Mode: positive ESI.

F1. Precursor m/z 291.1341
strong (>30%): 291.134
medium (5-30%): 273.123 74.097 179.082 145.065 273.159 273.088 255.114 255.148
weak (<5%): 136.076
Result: Ion formula C15H19N2O4+; adduct and structure open. RT = 89 s

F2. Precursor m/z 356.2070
strong (>30%): 356.207 [precursor]
medium (5-30%): 74.097 [C4H12N+] 282.170 [C15H24NO4+ (C3H6O2 lost)]
weak (<5%): 219.868 338.088 292.082 320.078 274.108 338.127 274.074
Result: Ion formula probably C18H30NO6+. RT = 87 s

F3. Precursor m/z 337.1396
strong (>30%): 337.140 [precursor] 319.129 [C16H19N2O5+ (H2O lost)]
medium (5-30%): 291.092 261.123 218.175 291.133 218.200 319.090 273.081 173.097 [C12H13O+]
Result: Ion C16H21N2O6+, likely [M+H]+ of C16H20N2O6; structure open. RT = 105 s

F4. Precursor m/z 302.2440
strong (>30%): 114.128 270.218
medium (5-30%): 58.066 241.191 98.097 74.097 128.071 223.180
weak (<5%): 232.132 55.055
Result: Losses from the precursor: CH4O to 270.218. Formula candidates: C15H32N3O3+ (score 0.83, explains 74%). If right, neutral C15H31N3O3, [M+H]+. Under C15H32N3O3+: assigned ions: 270.218 C14H28N3O2+, 241.191 C13H25N2O2+, 223.180 C13H23N2O+, 128.071 C6H10NO2+, 114.128 C7H16N+, 98.097 C6H12N+, 74.097 C4H12N+, 58.066 C3H8N+, 55.055 C4H7+. RT = 83 s

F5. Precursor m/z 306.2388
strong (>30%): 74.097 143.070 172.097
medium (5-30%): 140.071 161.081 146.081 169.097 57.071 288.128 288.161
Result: Fragments with one fitting formula: 161.081 C7H13O4+, 146.081 C6H12NO3+, 74.097 C4H12N+. RT = 97 s

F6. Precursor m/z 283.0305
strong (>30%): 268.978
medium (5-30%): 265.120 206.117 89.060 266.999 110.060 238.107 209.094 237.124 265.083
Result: Unknown. RT = 91 s

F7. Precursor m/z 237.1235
strong (>30%): 237.124 [precursor]
medium (5-30%): 191.119 [C11H15N2O+ (CH2O2 lost)] 219.113 [C12H15N2O2+ (H2O lost)]
weak (<5%): 219.149 119.086 [C9H11+] 220.884 191.070 [C11H11O3+ (CH6N2 lost)] 213.923 107.086 [C8H11+] 219.079
Result: Ion C12H17N2O3+, likely [M+H]+ of C12H16N2O3; structure open. RT = 100 s.
Ranked candidates for C12H16N2O3 [M+H]+: Cyclobarbital, CCC1(C2=CCCCC2)C(=O)NC(=O)NC1=O 44%; Hexobarbital, CN1C(=O)NC(=O)C(C)(C2=CCCCC2)C1=O 27%; CC1=CC2(C)Oc3c(c(O)n(C)c3O)C2NC1 6%; CC1=C(C)CC2(C(=O)NC(=O)NC2=O)C(C)C1 4%; 1-ethyl-5,5-bis(prop-2-enyl)-1,3-diazinane-2,4,6-trione, C=CCC1(CC=C)C(=O)NC(=O)N(CC)C1=O 3%; something else 16%

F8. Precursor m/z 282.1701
strong (>30%): 282.170 [precursor]
medium (5-30%): 236.129 [C13H18NO3+ (C2H6O lost)] 178.086 [C10H12NO2+] 194.118 [C11H16NO2+ (C4H8O2 lost)]
weak (<5%): 224.093 [C11H14NO4+ (C4H10 lost)] 149.097 [C10H13O+] 151.076 [C9H11O2+] 264.088 74.024 [C2H4NO2+] 222.149 [C13H20NO2+ (C2H4O2 lost)]
Result: Ion C15H24NO4+, likely [M+H]+ of C15H23NO4; structure open. RT = 89 s

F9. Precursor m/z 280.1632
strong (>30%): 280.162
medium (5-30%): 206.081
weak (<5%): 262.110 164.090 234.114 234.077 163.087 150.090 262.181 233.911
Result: Ion formula C12H23N3NaO3+; adduct and structure open. Another ion of the same compound would help confirm this. RT = 96 s

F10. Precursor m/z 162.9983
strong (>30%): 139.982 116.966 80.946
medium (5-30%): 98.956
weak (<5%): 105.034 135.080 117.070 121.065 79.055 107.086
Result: Reads as inorganic or metal-containing ion. RT = 87 s

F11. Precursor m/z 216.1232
strong (>30%): 216.122 [precursor]
medium (5-30%): 198.076 154.122 [C9H16NO+ (CH2O3 lost)] 170.081 [C8H12NO3+ (C2H6O lost)] 129.055 [C6H9O3+ (C4H9NO lost)] 83.049 [C5H7O+] 124.076 [C7H10NO+ (C3H8O3 lost)] 55.055 [C4H7+]
weak (<5%): 111.044 [C6H7O2+] 192.964
Result: Ion C10H18NO4+, likely [M+H]+ of C10H17NO4; structure open. RT = 101 s

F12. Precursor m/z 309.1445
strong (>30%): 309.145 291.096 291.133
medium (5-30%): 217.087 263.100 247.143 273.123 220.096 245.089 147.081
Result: Ion formula probably C15H21N2O5+. RT = 104 s

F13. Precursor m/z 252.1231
strong (>30%): 234.112 [C13H16NO3+ (H2O lost)] 252.124 [precursor]
medium (5-30%): 152.070 [C8H10NO2+] 220.053 220.097 [C12H14NO3+ (CH4O lost)] 206.081 [C11H12NO3+ (C2H6O lost)] 162.091 [C10H12NO+ (C3H6O3 lost)] 206.117 124.076 [C7H10NO+] 234.074
Result: Ion C13H18NO4+, likely [M+H]+ of C13H17NO4; structure open. RT = 94 s

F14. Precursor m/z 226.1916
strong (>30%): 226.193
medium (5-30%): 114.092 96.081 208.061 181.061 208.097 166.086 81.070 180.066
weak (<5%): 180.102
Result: Ion formula C12H24N3O+; adduct and structure open. A better scan would help confirm this. RT = 86 s

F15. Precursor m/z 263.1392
strong (>30%): 263.140 [precursor]
medium (5-30%): 245.128 245.092 231.112 105.070 [C8H9+] 147.080 [C10H11O+] 145.101 [C11H13+] 175.075 [C11H11O2+ (C3H8N2O lost)] 131.086 [C10H11+] 161.096 [C11H13O+]
Result: Ion formula probably C14H19N2O3+. Possibly formed in the source. RT = 99 s

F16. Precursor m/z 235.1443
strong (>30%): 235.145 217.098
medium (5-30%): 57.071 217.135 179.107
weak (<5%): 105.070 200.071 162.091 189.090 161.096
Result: Ion formula probably C13H19N2O2+. RT = 93 s

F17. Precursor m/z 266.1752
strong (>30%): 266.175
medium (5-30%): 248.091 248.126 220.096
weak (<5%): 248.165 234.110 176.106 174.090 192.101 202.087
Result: Ion C15H24NO3+, likely [M+H]+ of C15H23NO3; structure open. RT = 98 s

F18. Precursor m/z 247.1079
strong (>30%): 247.108 [precursor] 229.097 [C13H13N2O2+ (H2O lost)]
medium (5-30%): 201.104 174.078 [C10H10N2O+•]
weak (<5%): 173.096 [C12H13O+ (CH2N2O2 lost)] 219.904 219.878 229.135 187.088 [C11H11N2O+ (C2H4O2 lost)] 159.080 [C11H11O+ (C2H4N2O2 lost)]
Result: Ion C13H15N2O3+, likely [M+H]+ of C13H14N2O3; structure open. RT = 89 s

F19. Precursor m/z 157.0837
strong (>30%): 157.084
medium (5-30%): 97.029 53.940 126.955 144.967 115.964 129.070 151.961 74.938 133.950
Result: Fragments with one fitting formula: 97.029 C5H5O2+. RT = 88 s

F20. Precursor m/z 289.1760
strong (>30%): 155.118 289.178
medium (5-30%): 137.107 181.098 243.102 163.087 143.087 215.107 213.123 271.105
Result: Fragments with one fitting formula: 155.118 C8H15N2O+, 137.107 C8H13N2+. Formula candidates: C13H25N2O5+ (score 0.40, explains 43%). RT = 100 s

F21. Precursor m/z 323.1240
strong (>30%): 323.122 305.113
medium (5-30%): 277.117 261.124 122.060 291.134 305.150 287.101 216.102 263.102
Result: Losses from the precursor: H2O to 305.113. Fragments with one fitting formula: 122.060 C7H8NO+. RT = 93 s

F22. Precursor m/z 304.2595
strong (>30%): 214.144 74.097 [C4H12N+] 231.170 [C11H23N2O3+ (C4H11N lost)]
medium (5-30%): 196.133 86.097 [C5H12N+] 186.149 [C10H20NO2+] 128.071 [C6H10NO2+] 168.139 111.045 [C6H7O2+] 57.071 [C4H9+]
Result: Ion formula probably C15H34N3O3+. Another ion of the same compound would help confirm this. RT = 104 s

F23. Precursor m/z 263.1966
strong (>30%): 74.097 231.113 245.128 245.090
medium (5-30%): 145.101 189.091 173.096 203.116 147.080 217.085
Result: Ion formula C12H27N2O4+; adduct and structure open. Another ion of the same compound would help confirm this. RT = 97 s

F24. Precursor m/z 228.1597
strong (>30%): 228.159 [precursor]
medium (5-30%): 100.076 [C5H10NO+] 220.766 168.102 [C9H14NO2+ (C3H8O lost)] 182.082 210.113 210.078 150.091 [C9H12NO+ (C3H10O2 lost)] 138.127 [C9H16N+ (C3H6O3 lost)] 210.148
Result: Ion C12H22NO3+, likely [M+H]+ of C12H21NO3; structure open. RT = 94 s

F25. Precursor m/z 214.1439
strong (>30%): 214.143 [precursor] 141.001 158.027 95.050 [C6H7O+] 136.112 [C9H14N+ (C2H6O3 lost)]
medium (5-30%): 196.133 [C11H18NO2+ (H2O lost)] 119.086 [C9H11+ (C2H9NO3 lost)] 53.039 [C4H5+] 105.045 154.123 [C9H16NO+ (C2H4O2 lost)]
Result: Ion C11H20NO3+, likely [M+H]+ of C11H19NO3; structure open. RT = 82 s

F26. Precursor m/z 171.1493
strong (>30%): 89.071 [C3H9N2O+ (C6H10 lost)] 72.045 [C3H6NO+ (C6H13N lost)] 171.149 [precursor]
medium (5-30%): 83.086 [C6H11+ (C3H8N2O lost)] 55.055 [C4H7+] 148.977
weak (<5%): 147.945 129.102 125.060 130.966
Result: Ion C9H19N2O+, likely [M+H]+ of C9H18N2O; structure open. RT = 92 s.
Ranked candidates for C9H18N2O [M+H]+: 3-Cyclohexyl-1,1-dimethylurea, CN(C)C(=O)NC1CCCCC1 14%; something else 86%

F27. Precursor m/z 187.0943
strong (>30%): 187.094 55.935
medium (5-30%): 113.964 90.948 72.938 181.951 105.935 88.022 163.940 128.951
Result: No confident match or formula. RT = 95 s

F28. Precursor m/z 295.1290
strong (>30%): 295.129 [precursor] 277.118 231.113 [C13H15N2O2+ (CH2O2 + H2O lost)]
medium (5-30%): 277.156 249.121 203.070 131.085 [C10H11+] 278.103 [C14H16NO5+ (NH3 lost)] 259.108 [C14H15N2O3+ (2 H2O lost)] 161.060 [C10H9O2+]
Result: Ion formula C14H19N2O5+; adduct and structure open. RT = 104 s

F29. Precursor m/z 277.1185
strong (>30%): 277.118 [precursor]
medium (5-30%): 231.113 [C13H15N2O2+ (CH2O2 lost)] 259.109 [C14H15N2O3+ (H2O lost)] 213.104 [C13H13N2O+ (CH2O2 + H2O lost)] 233.130 [C13H17N2O2+ (CO2 lost)]
weak (<5%): 215.117 249.124 [C13H17N2O3+ (CO lost)] 159.080 [C11H11O+] 260.130 161.096 [C11H13O+]
Result: Ion formula probably C14H17N2O4+. RT = 84 s

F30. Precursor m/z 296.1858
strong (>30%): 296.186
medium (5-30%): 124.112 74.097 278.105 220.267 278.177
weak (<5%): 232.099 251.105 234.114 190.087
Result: Ion formula C16H26NO4+; adduct and structure open. RT = 90 s

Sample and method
Source given for the study: environmental samples
MS platform: Q Exactive HF
Preparation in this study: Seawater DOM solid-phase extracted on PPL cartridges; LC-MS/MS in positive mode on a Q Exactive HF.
Setting: incubation experiment E2
Material: seawater dissolved organic matter
Extract: PPL solid-phase extraction
Method: LC-MS/MS positive mode, Q Exactive HF
Data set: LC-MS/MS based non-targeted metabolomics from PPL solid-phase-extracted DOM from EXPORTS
Keywords: DOM, LC-MS/MS
Repository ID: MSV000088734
